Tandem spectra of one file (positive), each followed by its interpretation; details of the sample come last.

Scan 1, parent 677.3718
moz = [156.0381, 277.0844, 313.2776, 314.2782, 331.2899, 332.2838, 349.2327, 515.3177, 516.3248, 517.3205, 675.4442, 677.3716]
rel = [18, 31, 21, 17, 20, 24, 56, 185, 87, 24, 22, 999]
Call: Best ion formula, uncertain: C31H58NaO14+. RT = 6.7 min.
Peak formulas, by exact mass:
m/z 677.3716 precursor
m/z 515.3177 C25H48NaO9+ loss of C6H10O5
m/z 349.2327 C19H34NaO4+

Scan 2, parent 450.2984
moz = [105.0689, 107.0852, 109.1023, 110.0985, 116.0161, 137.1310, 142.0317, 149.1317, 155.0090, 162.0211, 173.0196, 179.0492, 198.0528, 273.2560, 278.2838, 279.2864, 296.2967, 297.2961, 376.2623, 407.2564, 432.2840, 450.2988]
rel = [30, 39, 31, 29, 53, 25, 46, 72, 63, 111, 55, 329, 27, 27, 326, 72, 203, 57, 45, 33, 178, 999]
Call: Best ion formula, uncertain: C22H45NO6P+. Likely class: Glycerophospholipids. (p = 0.87). RT = 6.9 min.
Peak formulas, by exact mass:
m/z 450.2988 precursor
m/z 432.2840 C22H43NO5P+ loss of H2O
m/z 407.2564 C20H40O6P+ loss of C2H5N
m/z 376.2623 C19H39NO4P+ loss of C3H6O2
m/z 296.2967 C19H38NO+ loss of C3H7O5P
m/z 278.2838 C19H36N+ loss of C3H9O6P
m/z 273.2560 C20H33+ loss of C2H12NO6P
m/z 198.0528 C5H13NO5P+
m/z 173.0196 C3H10O6P+
m/z 155.0090 C3H8O5P+
m/z 149.1317 C11H17+
m/z 107.0852 C8H11+
m/z 105.0689 C8H9+

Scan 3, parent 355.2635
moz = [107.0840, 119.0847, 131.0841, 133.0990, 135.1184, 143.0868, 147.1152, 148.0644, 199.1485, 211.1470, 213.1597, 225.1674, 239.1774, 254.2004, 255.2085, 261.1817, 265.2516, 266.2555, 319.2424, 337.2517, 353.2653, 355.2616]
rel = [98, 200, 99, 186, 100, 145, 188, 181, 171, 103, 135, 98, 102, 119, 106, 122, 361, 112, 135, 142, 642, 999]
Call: Composition C24H35O2+; not identified further. RT = 7.0 min

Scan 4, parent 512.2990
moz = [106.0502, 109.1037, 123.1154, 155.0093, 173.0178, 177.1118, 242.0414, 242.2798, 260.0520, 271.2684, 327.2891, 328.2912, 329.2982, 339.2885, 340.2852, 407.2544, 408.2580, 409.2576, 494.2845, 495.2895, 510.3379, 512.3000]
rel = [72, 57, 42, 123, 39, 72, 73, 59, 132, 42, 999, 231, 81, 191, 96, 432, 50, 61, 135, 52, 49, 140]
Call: Probably LPS 17:0, C23H46NO9P, as [M+H]+. (p = 0.75). RT = 7.2 min.
Peak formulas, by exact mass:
m/z 512.3000 precursor
m/z 494.2845 C23H45NO8P+ loss of H2O
m/z 407.2544 C20H40O6P+ loss of C3H7NO3
m/z 340.2852 C20H38NO3+ loss of C3H9O6P
m/z 339.2885 C21H39O3+ loss of C2H8NO6P
m/z 327.2891 C20H39O3+ loss of C3H8NO6P
m/z 260.0520 C6H15NO8P+
m/z 242.0414 C6H13NO7P+
m/z 177.1118 C8H17O4+
m/z 155.0093 C3H8O5P+
m/z 106.0502 C3H8NO3+

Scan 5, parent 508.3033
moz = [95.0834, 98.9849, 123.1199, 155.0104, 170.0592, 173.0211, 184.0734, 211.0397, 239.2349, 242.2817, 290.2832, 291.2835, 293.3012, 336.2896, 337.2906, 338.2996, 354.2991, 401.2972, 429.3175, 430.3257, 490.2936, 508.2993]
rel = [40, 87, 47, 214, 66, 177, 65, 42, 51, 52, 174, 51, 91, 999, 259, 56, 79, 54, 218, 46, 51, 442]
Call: Best ion formula, uncertain: C24H47NO8P+. (p = 0.52). RT = 7.3 min.
Peak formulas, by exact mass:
m/z 508.2993 precursor
m/z 490.2936 C24H45NO7P+ loss of H2O
m/z 354.2991 C21H40NO3+ loss of C3H7O5P
m/z 336.2896 C21H38NO2+ loss of C3H9O6P
m/z 290.2832 C20H36N+
m/z 239.2349 C16H31O+
m/z 211.0397 C13H7O3+
m/z 184.0734 C5H15NO4P+
m/z 173.0211 C3H10O6P+
m/z 170.0592 C11H8NO+
m/z 155.0104 C3H8O5P+
m/z 98.9849 H4O4P+

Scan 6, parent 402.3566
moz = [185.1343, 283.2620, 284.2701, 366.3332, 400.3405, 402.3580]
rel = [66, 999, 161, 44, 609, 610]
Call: Best ion formula, uncertain: C23H48NO4+. (p = 0.78). RT = 7.5 min.
Peak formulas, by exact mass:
m/z 402.3580 precursor
m/z 283.2620 C18H35O2+ loss of C5H13NO2

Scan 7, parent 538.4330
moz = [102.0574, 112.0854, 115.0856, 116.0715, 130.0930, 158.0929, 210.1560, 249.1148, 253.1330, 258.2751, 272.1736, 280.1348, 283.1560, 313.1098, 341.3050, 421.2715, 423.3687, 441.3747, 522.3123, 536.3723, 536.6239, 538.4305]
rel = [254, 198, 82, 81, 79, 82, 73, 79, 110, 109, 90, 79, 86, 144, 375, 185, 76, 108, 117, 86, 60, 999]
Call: Small ions: 116.0715 C5H10NO2+, 115.0856 C5H11N2O+. RT = 7.8 min

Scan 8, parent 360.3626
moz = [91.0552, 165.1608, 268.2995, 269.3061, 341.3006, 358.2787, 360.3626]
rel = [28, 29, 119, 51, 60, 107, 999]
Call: [M]+ of C25H46N; a weak lead is Cetalkonium, CCCCCCCCCCCCCCCC[N+](C)(C)Cc1ccccc1 or something close to it. Likely class: Benzene and substituted derivatives. (p = 0.62). RT = 8.8 min.
Peak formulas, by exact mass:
m/z 360.3626 precursor
m/z 268.2995 C18H38N+ loss of C7H8
m/z 91.0552 C7H7+
Chance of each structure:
0.62 Cetalkonium, CCCCCCCCCCCCCCCC[N+](C)(C)Cc1ccccc1 as [M]+
0.04 N-benzyl-N-methylheptadecan-1-amine, CCCCCCCCCCCCCCCCCN(C)Cc1ccccc1 as [M+H]+
0.03 N-benzyl-7-methyl-N-(7-methyloctyl)octan-1-amine, CC(C)CCCCCCN(CCCCCCC(C)C)Cc1ccccc1 as [M+H]+
0.31 not listed

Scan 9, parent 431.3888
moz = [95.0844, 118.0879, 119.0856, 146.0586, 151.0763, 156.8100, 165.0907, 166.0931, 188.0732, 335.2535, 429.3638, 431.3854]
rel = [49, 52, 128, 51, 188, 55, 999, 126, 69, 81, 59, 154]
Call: Likely alpha-Tocopherol, Cc1c(C)c2c(c(C)c1O)CCC(C)(CCCC(C)CCCC(C)CCCC(C)C)O2 or a close isomer (C29H50O2, [M+H]+). (p = 0.73). RT = 8.9 min.
Peak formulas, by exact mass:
m/z 431.3854 precursor
m/z 165.0907 C10H13O2+
m/z 151.0763 C9H11O2+
m/z 119.0856 C9H11+
m/z 95.0844 C7H11+
Chance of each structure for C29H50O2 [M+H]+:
0.20 alpha-Tocopherol, Cc1c(C)c2c(c(C)c1O)CCC(C)(CCCC(C)CCCC(C)CCCC(C)C)O2
0.80 not listed

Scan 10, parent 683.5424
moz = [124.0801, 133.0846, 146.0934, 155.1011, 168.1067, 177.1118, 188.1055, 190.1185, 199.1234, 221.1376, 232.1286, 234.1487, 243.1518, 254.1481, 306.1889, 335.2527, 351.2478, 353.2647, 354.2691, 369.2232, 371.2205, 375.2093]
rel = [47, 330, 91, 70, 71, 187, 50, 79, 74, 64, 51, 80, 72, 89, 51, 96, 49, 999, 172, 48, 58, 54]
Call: Best ion formula, uncertain: C38H76NaO8+. This scan alone may not settle the call. (p = 0.73). RT = 9.1 min.
Peak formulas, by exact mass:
m/z 353.2647 C19H38NaO4+
m/z 351.2478 C19H36NaO4+
m/z 335.2527 C19H36NaO3+

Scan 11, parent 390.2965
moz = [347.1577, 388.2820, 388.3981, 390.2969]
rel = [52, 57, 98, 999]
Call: Composition C22H41NNaO3+; not identified further. Another ion of the same compound would help confirm this. RT = 9.7 min

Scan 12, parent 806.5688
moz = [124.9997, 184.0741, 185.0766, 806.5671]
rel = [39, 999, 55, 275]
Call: Probably PC 38:6, C46H80NO8P, as [M+H]+. (p = 0.89). RT = 10.0 min

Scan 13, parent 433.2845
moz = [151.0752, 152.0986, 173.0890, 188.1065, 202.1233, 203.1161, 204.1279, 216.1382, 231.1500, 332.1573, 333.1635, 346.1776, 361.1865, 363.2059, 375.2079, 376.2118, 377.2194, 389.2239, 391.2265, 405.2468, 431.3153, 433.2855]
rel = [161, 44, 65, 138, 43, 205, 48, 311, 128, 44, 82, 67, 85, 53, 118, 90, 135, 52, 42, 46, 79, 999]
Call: Tentatively CCOc1ccc2c(c1)C(C)=CC(C)(C)N2c1cc(OCC)cc2c1NC(C)(C)C=C2C (C28H36N2O2, [M+H]+). (p = 0.59). RT = 10.5 min.
Peak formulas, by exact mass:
m/z 433.2855 precursor
m/z 389.2239 C25H29N2O2+ loss of C3H8
m/z 377.2194 C24H29N2O2+ loss of C4H8
m/z 376.2118 C24H28N2O2+•
m/z 375.2079 C24H27N2O2+ loss of C4H10
m/z 363.2059 C23H27N2O2+ loss of C5H10
m/z 346.1776 C23H24NO2+ loss of C5H13N
m/z 231.1500 C14H19N2O+
m/z 216.1382 C14H18NO+
m/z 203.1161 C12H15N2O+
m/z 202.1233 C13H16NO+
m/z 188.1065 C12H14NO+
m/z 151.0752 C9H11O2+
Chance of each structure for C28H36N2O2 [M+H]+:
0.59 CCOc1ccc2c(c1)C(C)=CC(C)(C)N2c1cc(OCC)cc2c1NC(C)(C)C=C2C
0.41 not listed

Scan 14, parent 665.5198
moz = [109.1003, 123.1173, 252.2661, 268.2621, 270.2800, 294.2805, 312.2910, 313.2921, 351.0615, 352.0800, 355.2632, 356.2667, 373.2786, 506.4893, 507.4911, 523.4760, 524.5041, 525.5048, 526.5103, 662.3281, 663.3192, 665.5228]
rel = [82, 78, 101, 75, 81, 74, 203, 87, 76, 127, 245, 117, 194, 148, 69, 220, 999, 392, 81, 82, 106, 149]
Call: Ion C35H74N2O7P+, likely [M+H]+ of C35H73N2O7P; structure open. (p = 0.91). RT = 10.5 min.
Peak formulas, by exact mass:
m/z 665.5228 precursor
m/z 524.5041 C33H66NO3+ loss of C2H8NO4P
m/z 506.4893 C33H64NO2+ loss of C2H10NO5P
m/z 355.2632 C24H35O2+
m/z 312.2910 C19H38NO2+
m/z 294.2805 C19H36NO+
m/z 270.2800 C17H36NO+
m/z 268.2621 C17H34NO+
m/z 123.1173 C9H15+
m/z 109.1003 C8H13+

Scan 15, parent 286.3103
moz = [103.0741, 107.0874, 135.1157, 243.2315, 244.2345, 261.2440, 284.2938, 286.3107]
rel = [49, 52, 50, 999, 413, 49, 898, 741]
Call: Best ion formula, uncertain: C18H40NO+. RT = 10.5 min

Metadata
Organism: Homo sapiens
Acquired on: maXis
Study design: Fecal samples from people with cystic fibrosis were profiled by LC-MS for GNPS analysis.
Clinical group: cystic fibrosis
Material: feces
Study: CF Fecal study
Tags: cystic fibrosis, fecal
